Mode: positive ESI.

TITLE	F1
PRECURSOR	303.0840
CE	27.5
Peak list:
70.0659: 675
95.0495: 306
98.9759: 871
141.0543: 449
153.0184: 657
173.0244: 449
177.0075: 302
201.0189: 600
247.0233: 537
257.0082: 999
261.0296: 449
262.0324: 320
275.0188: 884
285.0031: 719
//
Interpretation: Likely metal adduct ion. Estimated probability 0.59.

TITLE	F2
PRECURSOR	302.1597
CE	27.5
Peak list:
61.0293: 96 [C2H5O2+]
69.0343: 187 [C4H5O+]
81.0342: 87 [C5H5O+]
85.0291: 999 [C4H5O2+]
91.0396: 62 [C3H7O3+]
97.0290: 241 [C5H5O2+]
105.0702: 104 [C8H9+]
109.0289: 103 [C6H5O2+]
127.0391: 203 [C6H7O3+]
137.0234: 58 [C7H5O3+]
145.0496: 409 [C6H9O4+]
153.0181: 84 [C7H5O4+]
163.0602: 111 [C6H11O5+]
229.0505: 63
//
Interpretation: Likely Phenylethyl 2-Glucoside, OCC1OC(OCCc2ccccc2)C(O)C(O)C1O or a close isomer (C14H20O6, [M+NH4]+). Estimated probability 0.89.
Structure candidates for C14H20O6 [M+NH4]+, most likely first: Phenylethyl 2-Glucoside, OCC1OC(OCCc2ccccc2)C(O)C(O)C1O 0.89 | none of these 0.11

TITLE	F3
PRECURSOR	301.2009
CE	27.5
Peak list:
55.0551: 358 [C4H7+]
67.0550: 890 [C5H7+]
79.0549: 413 [C6H7+]
81.0705: 961 [C6H9+]
91.0547: 435 [C7H7+]
95.0860: 815 [C7H11+]
103.0546: 521 [C8H7+]
109.1015: 445 [C8H13+]
121.1013: 342 [C9H13+]
129.0547: 440 [C6H9O3+]
131.0492: 348 [C9H7O+]
237.1846: 418 [C15H25O2+ loss of CH2O2 + H2O]
258.0523: 999
286.0471: 435
//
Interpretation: Ion formula C16H29O5+; adduct and structure open. Estimated probability 0.91.
Structure candidates for C16H28O5 [M+H]+, most likely first: 5-oxohexadecanedioic acid, O=C(O)CCCCCCCCCCC(=O)CCCC(=O)O 0.06 | 3-oxohexadecanedioic acid, O=C(O)CCCCCCCCCCCCC(=O)CC(=O)O 0.04 | 7-oxohexadecanedioic acid, O=C(O)CCCCCCCCC(=O)CCCCCC(=O)O (in silico) 0.03 | none of these 0.87

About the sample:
Study organism: Callistemon rigidus
Mass spectrometer: Q Exactive
Study: Reference metabolome of Callistemon rigidus, several tissues, redundant spectra removed
